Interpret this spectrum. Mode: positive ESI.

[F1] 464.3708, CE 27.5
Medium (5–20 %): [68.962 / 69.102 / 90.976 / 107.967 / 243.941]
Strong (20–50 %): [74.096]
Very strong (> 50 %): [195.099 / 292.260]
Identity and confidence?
Best ion formula, uncertain: C26H51NNaO4+. This ion alone may not settle the call.
Peak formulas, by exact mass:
- m/z 292.260 C17H35NNaO+ (loss of C9H16O3)
- m/z 195.099 C9H16NaO3+
- m/z 74.096 C4H12N+
